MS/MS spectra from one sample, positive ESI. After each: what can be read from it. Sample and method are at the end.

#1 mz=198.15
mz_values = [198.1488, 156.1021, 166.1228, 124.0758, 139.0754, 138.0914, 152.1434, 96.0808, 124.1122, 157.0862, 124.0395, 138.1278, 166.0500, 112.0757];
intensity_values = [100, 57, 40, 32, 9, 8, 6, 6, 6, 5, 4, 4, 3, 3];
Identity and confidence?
Small ions: 166.1228 C10H16NO+, 156.1021 C8H14NO2+, 152.1434 C10H18N+, 139.0754 C8H11O2+, 138.1278 C9H16N+, 138.0914 C8H12NO+, 124.1122 C8H14N+, 124.0758 C7H10NO+, 112.0757 C6H10NO+, 96.0808 C6H10N+. No formula scored well. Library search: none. Eluted at 2.7 min.

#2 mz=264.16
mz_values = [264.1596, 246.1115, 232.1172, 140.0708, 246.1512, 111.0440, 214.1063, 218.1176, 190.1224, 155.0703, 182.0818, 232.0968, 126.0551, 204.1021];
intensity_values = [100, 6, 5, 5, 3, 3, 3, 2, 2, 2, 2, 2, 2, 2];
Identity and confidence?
Small ions: 155.0703 C8H11O3+, 140.0708 C7H10NO2+, 126.0551 C6H8NO2+, 111.0440 C6H7O2+. No formula scored well. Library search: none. Eluted at 2.7 min.

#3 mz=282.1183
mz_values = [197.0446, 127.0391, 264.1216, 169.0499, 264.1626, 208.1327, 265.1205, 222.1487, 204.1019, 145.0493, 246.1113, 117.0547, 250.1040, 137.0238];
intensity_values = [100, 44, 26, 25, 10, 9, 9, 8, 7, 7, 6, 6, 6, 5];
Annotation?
Small ions: 145.0493 C6H9O4+, 117.0547 C5H9O3+. No formula scored well. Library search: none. Eluted at 2.7 min.

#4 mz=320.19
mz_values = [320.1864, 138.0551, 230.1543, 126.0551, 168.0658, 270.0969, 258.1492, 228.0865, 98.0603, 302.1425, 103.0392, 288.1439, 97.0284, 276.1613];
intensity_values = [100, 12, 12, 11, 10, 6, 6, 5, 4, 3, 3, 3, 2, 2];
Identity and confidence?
Small ions: 103.0392 C4H7O3+, 98.0603 C5H8NO+, 97.0284 C5H5O2+. No formula scored well. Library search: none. Eluted at 2.7 min.

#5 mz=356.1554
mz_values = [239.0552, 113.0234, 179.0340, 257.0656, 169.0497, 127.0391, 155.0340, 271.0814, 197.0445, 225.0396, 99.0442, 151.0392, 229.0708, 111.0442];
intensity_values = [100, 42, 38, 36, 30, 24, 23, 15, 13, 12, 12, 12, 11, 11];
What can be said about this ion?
Small ions: 155.0340 C7H7O4+, 127.0391 C6H7O3+, 113.0234 C5H5O3+, 111.0442 C6H7O2+, 99.0442 C5H7O2+. No formula scored well. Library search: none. Eluted at 2.7 min.

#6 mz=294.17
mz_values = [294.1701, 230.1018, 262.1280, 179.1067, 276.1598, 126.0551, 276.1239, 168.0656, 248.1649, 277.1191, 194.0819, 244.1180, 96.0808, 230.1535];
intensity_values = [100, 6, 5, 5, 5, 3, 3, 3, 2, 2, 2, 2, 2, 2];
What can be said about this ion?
Small ions: 168.0656 C8H10NO3+, 126.0551 C6H8NO2+, 96.0808 C6H10N+. No formula scored well. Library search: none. Eluted at 2.7 min.

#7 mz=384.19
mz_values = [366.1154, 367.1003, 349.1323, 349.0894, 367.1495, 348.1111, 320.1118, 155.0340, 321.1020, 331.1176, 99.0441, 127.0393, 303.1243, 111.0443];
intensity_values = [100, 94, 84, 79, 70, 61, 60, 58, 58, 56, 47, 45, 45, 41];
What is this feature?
Small ions: 155.0340 C7H7O4+, 127.0393 C6H7O3+, 111.0443 C6H7O2+, 99.0441 C5H7O2+. No formula scored well. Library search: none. Eluted at 2.7 min.

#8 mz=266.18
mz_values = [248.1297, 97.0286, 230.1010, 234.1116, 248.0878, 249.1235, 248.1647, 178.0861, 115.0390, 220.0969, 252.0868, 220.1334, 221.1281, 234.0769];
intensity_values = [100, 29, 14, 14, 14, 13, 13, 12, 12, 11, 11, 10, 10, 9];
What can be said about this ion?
No formula scored well. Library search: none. Eluted at 2.8 min.

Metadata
Source given for the study: environmental samples
Mass spectrometer: Q Exactive
Setting: coral reef, Moorea
Material: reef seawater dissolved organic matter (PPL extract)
Extract: solid-phase extraction (PPL)
Title: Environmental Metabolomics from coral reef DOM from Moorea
